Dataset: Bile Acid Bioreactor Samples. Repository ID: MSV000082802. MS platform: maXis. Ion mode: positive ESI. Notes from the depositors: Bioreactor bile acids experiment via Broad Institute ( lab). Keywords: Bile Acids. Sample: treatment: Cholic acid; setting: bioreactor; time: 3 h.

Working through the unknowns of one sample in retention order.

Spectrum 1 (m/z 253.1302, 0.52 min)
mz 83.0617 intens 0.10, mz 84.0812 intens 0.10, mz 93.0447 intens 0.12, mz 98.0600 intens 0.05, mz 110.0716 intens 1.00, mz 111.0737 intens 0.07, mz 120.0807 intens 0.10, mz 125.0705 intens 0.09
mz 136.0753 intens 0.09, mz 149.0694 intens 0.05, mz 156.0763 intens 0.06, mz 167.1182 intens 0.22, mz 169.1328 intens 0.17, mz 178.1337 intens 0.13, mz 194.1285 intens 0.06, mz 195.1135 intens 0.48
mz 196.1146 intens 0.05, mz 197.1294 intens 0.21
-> Candidate ion formulas, none certain: C11H17N4O3+ 0.75. Top candidate: [M+H]+ of C11H16N4O3. If C11H17N4O3+: fragments: 197.1294 C10H17N2O2+, 195.1135 C10H15N2O2+, 194.1285 C10H16N3O+, 178.1337 C10H16N3+, 169.1328 C9H17N2O+, 167.1182 C9H15N2O+, 156.0763 C6H10N3O2+, 149.0694 C8H9N2O+, 136.0753 C8H10NO+, 125.0705 C6H9N2O+, 120.0807 C8H10N+, 110.0716 C5H8N3+, 98.0600 C5H8NO+, 93.0447 C5H5N2+, 84.0812 C5H10N+, 83.0617 C4H7N2+. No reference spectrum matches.

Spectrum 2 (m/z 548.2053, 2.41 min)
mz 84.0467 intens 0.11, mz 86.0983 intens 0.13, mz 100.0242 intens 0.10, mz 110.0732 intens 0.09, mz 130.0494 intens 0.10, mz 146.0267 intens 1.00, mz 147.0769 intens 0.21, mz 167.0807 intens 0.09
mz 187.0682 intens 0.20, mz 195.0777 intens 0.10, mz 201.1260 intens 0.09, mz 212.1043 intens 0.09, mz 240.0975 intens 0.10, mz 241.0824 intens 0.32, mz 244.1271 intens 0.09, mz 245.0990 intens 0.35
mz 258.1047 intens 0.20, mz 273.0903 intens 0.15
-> Small ions: 86.0983 C5H12N+. Candidate ion formulas, none certain: C26H34N3O8S+ 0.08. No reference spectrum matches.

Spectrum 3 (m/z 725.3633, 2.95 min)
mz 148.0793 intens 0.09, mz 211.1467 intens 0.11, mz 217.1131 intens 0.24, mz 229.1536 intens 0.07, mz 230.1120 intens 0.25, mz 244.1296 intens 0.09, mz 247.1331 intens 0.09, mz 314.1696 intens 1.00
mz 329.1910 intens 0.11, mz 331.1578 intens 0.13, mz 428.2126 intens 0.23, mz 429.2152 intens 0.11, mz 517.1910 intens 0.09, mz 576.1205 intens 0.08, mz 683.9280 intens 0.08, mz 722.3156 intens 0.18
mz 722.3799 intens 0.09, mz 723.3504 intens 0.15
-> Tentative composition C33H53N6O12+. This ion alone may not settle the call. (p = 0.56).
Peak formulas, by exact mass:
211.1467 C16H19+
229.1536 C11H21N2O3+
244.1296 C10H18N3O4+
517.1910 C19H29N6O11+

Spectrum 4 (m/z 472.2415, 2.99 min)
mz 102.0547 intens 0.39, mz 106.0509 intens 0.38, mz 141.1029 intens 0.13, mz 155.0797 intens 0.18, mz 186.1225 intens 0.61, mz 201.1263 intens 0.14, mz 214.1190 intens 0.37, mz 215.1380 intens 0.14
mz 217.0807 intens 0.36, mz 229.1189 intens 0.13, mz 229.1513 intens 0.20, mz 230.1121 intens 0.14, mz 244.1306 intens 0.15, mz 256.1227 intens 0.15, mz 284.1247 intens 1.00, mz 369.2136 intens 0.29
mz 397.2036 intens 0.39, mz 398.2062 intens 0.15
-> Small ions: 102.0547 C4H8NO2+. Formula: undetermined. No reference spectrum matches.

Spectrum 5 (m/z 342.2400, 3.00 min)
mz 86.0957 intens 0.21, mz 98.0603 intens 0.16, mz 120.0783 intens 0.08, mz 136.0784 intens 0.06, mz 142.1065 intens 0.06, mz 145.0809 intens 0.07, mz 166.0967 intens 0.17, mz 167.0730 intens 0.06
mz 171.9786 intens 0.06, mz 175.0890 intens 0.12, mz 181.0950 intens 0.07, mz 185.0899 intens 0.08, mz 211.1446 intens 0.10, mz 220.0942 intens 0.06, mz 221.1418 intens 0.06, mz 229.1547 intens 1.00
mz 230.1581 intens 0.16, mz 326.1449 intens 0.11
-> [M+H]+ of C17H31N3O4; a weak lead is diprotin A, CCC(C)C(N)C(=O)N1CCCC1C(=O)NC(C(=O)O)C(C)CC or something close to it. Class: Carboxylic acids and derivatives. (p = 0.57).
Peak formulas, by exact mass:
86.0957 C5H12N+
98.0603 C5H8NO+
166.0967 C8H12N3O+
211.1446 C11H19N2O2+
229.1547 C11H21N2O3+
Chance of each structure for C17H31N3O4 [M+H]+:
diprotin A, CCC(C)C(N)C(=O)N1CCCC1C(=O)NC(C(=O)O)C(C)CC, p=0.34
Ile-Pro-Leu, CCC(C)C(N)C(=O)N1CCCC1C(=O)NC(CC(C)C)C(=O)O, p=0.03
other, p=0.63

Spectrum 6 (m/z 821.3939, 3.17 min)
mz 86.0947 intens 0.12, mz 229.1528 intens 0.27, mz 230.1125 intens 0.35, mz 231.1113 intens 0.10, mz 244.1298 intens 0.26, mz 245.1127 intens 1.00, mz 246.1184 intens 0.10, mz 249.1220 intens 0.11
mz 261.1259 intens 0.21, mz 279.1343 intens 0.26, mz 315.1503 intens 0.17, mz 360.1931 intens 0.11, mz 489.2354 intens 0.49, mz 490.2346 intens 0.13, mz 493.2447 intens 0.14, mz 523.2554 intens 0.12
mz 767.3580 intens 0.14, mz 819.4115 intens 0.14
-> Neutral losses: 3 H2O to 767.3580. Small ions: 86.0947 C5H12N+. Formula: undetermined. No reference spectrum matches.

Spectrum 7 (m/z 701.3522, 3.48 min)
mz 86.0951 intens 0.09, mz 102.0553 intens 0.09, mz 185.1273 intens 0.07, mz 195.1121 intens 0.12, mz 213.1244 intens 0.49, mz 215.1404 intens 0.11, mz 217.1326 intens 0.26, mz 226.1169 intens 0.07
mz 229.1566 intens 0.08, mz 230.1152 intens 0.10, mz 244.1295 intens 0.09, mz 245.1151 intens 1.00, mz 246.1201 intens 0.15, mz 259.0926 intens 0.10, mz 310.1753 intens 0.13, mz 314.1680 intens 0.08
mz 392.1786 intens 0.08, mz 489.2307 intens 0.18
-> Tentative composition C34H49N6O10+. (p = 0.70).
Peak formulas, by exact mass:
86.0951 C5H12N+
102.0553 C4H8NO2+
185.1273 C9H17N2O2+
195.1121 C10H15N2O2+
213.1244 C10H17N2O3+
215.1404 C10H19N2O3+
217.1326 C13H17N2O+
244.1295 C10H18N3O4+

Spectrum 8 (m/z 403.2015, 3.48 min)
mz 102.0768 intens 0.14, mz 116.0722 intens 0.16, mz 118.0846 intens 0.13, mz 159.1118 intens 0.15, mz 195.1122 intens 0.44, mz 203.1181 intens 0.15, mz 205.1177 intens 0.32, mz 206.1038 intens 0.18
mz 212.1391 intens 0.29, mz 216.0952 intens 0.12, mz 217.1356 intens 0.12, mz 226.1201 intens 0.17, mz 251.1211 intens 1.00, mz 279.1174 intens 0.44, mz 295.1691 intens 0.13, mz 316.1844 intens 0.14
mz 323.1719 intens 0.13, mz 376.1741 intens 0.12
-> Small ions: 118.0846 C5H12NO2+, 116.0722 C5H10NO2+. Formula: undetermined. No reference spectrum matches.

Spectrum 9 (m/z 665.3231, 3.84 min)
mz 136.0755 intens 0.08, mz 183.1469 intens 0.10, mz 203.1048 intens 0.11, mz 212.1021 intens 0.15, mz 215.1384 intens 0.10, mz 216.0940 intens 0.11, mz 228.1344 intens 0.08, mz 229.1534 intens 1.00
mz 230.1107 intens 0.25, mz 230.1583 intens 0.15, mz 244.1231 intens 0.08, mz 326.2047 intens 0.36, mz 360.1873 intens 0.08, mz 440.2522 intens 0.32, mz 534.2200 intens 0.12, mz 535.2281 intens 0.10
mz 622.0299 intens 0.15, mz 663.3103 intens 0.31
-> Formula: undetermined. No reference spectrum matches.

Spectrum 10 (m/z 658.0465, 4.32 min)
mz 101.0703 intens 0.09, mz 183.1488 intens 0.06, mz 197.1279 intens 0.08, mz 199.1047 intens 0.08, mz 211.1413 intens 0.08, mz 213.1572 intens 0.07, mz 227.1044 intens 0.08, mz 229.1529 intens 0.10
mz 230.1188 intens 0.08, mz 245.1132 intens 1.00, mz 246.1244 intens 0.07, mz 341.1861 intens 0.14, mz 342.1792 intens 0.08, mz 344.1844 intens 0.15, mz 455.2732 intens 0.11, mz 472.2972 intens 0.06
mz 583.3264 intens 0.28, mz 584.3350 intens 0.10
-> Small ions: 101.0703 C4H9N2O+. Formula: undetermined. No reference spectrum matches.

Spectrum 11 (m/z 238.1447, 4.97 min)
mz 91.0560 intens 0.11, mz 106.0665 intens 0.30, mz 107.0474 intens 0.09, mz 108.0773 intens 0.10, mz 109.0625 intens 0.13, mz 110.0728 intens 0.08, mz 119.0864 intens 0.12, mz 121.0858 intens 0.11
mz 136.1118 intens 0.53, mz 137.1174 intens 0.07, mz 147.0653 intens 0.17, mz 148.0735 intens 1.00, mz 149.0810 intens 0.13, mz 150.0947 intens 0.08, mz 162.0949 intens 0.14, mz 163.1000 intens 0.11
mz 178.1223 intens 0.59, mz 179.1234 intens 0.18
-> C13H20NO3+; most likely C13H19NO3 as [M+H]+. No structure assigned. (p = 0.93).
Peak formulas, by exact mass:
91.0560 C7H7+
106.0665 C7H8N+
107.0474 C7H7O+
119.0864 C9H11+
121.0858 C5H13O3+
136.1118 C9H14N+
178.1223 C11H16NO+ loss of C2H4O2

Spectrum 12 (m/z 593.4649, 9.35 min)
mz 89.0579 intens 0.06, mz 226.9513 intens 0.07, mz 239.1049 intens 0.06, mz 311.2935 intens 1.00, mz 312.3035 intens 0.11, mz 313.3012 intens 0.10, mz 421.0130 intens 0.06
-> [M+H]+ of C32H64O9; a weak lead is CCCCCCCCCCCCCCCCCC(=O)OCCOCCOCCOCCOCCOCCOCCO or something close to it. (p = 0.66).
Peak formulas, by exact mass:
311.2935 C20H39O2+
Chance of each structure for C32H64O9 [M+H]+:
CCCCCCCCCCCCCCCCCC(=O)OCCOCCOCCOCCOCCOCCOCCO, p=0.66
other, p=0.34

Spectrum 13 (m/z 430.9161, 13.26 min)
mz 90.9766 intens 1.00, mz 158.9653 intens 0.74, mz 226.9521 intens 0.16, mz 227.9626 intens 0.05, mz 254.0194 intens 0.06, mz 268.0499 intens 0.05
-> Reads as salt cluster ion (C6H6O12Na7+). (p = 0.84)
